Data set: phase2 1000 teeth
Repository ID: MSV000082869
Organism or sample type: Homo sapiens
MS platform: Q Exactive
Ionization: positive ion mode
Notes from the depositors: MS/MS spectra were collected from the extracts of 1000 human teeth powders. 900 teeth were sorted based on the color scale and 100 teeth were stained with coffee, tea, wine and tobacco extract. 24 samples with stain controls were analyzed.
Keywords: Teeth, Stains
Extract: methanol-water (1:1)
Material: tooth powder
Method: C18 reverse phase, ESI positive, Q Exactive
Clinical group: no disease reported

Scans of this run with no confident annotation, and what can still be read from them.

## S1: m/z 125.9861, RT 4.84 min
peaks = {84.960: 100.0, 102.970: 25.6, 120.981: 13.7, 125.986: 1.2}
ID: Probably not a sample metabolite as such: calcium adduct ion, CaC3H4NO2+. Confidence 0.65.

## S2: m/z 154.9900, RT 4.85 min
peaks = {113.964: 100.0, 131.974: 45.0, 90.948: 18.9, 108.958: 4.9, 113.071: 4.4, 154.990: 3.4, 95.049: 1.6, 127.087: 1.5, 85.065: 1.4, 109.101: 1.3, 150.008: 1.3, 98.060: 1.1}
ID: Reads as inorganic or metal-containing ion. Confidence 0.80.

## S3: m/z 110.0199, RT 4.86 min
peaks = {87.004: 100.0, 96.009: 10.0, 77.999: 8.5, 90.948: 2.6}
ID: Probably not a sample metabolite as such: magnesium adduct ion, MgC2H4N3O+. Confidence 0.92.

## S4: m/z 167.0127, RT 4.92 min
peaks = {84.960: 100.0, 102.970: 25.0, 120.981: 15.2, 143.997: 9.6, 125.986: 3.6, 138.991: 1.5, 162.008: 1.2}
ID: Reads as inorganic or metal-containing ion. Confidence 0.80.

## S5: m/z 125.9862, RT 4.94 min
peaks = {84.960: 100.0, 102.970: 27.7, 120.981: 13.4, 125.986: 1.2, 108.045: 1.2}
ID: Probably not a sample metabolite as such: calcium adduct ion, CaC3H4NO2+. Confidence 0.65.

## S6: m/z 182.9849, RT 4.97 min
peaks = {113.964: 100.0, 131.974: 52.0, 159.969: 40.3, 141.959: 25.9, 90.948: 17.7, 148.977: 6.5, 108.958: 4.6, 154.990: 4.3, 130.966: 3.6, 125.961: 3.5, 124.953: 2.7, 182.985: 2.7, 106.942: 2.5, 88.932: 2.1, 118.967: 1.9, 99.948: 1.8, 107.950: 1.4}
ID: Reads as inorganic or metal-containing ion. Confidence 0.80.

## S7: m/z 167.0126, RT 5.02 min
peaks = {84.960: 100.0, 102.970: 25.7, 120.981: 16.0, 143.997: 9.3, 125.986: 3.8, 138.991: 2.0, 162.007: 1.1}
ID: Reads as inorganic or metal-containing ion. Confidence 0.80.

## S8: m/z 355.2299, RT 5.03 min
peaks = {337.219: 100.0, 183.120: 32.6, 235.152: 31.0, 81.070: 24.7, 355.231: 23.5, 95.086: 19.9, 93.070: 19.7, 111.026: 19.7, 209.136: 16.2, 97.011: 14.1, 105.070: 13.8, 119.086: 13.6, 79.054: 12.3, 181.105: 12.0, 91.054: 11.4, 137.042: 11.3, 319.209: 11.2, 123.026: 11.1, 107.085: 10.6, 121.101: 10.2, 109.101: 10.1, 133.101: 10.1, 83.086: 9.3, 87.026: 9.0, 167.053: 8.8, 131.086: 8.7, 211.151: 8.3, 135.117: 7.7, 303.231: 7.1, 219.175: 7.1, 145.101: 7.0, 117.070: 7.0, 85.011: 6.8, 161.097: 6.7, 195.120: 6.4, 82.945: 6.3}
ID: Best ion formula, uncertain: C20H35O3S+. Confidence 0.72.
Annotated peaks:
  79.054 C6H7+
  81.070 C6H9+
  83.086 C6H11+
  85.011 C4H5S+
  87.026 C4H7S+
  91.054 C7H7+
  93.070 C7H9+
  95.086 C7H11+
  97.011 C5H5S+
  105.070 C8H9+
  107.085 C8H11+
  109.101 C8H13+
  111.026 C6H7S+
  117.070 C9H9+
  119.086 C9H11+
  121.101 C9H13+
  123.026 C7H7S+
  131.086 C10H11+
  133.101 C10H13+
  135.117 C10H15+
  137.042 C8H9S+
  145.101 C11H13+
  161.097 C11H13O+ (loss of C9H22O2S)
  167.053 C9H11OS+ (loss of C11H24O2)
  181.105 C11H17S+ (loss of C9H18O3)
  183.120 C11H19S+ (loss of C9H16O3)
  195.120 C12H19S+ (loss of C8H16O3)
  209.136 C13H21S+ (loss of C7H14O3)
  211.151 C13H23S+ (loss of C7H12O3)
  219.175 C15H23O+ (loss of C5H12O2S)
  235.152 C15H23S+ (loss of C5H12O3)
  303.231 C20H31O2+ (loss of H4OS)
  319.209 C20H31OS+ (loss of 2 H2O)
  337.219 C20H33O2S+ (loss of H2O)
  355.231 C20H35O3S+ (precursor)

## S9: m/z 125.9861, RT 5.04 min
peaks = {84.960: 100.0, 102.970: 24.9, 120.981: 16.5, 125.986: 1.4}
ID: Probably not a sample metabolite as such: calcium adduct ion, CaC3H4NO2+. Confidence 0.65.

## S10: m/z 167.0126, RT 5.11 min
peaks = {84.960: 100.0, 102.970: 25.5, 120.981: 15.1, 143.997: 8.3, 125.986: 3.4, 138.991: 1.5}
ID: Reads as inorganic or metal-containing ion. Confidence 0.80.

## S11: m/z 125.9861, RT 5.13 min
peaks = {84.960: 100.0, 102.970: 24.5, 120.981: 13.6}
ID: Probably not a sample metabolite as such: calcium adduct ion, CaC3H4NO2+. Confidence 0.65.

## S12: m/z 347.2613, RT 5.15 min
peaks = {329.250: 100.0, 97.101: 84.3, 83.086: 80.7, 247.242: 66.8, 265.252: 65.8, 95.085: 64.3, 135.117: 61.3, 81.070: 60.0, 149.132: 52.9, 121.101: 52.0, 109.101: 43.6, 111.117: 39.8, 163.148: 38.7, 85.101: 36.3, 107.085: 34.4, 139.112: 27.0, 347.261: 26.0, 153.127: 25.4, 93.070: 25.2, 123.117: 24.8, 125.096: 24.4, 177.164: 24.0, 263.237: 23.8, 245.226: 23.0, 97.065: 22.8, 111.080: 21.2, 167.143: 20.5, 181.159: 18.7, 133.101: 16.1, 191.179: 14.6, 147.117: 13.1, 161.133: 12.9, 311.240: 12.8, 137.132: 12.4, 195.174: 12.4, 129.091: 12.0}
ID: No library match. Ranked ion formulas (unconfirmed): C19H39O3S+ 0.70. If right, neutral C19H38O3S, [M+H]+. Assuming C19H39O3S+: main product ions: 329.250 C19H37O2S+, 311.240 C19H35OS+, 265.252 C18H33O+, 263.237 C18H31O+, 247.242 C18H31+, 245.226 C18H29+, 195.174 C13H23O+, 181.159 C12H21O+, 177.164 C13H21+, 167.143 C11H19O+, 163.148 C12H19+, 161.133 C12H17+, 153.127 C10H17O+, 149.132 C11H17+, 147.117 C11H15+, 139.112 C9H15O+, 137.132 C10H17+, 135.117 C10H15+, 133.101 C10H13+, 129.091 C7H13O2+, 125.096 C8H13O+, 123.117 C9H15+, 121.101 C9H13+, 111.117 C8H15+, 111.080 C7H11O+, 109.101 C8H13+, 107.085 C8H11+, 97.101 C7H13+, 97.065 C6H9O+, 95.085 C7H11+, 93.070 C7H9+, 85.101 C6H13+, 83.086 C6H11+, 81.070 C6H9+. Losses from the precursor: H2O to 329.250, 2 H2O to 311.240.

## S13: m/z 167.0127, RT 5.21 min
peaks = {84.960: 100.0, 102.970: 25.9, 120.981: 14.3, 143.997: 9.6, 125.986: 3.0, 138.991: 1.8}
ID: Reads as inorganic or metal-containing ion. Confidence 0.80.

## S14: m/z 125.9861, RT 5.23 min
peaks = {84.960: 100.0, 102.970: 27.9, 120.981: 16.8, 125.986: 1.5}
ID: Probably not a sample metabolite as such: calcium adduct ion, CaC3H4NO2+. Confidence 0.65.

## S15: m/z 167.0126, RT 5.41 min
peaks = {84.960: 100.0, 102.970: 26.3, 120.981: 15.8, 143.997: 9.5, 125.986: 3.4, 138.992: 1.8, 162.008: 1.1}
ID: Reads as inorganic or metal-containing ion. Confidence 0.80.
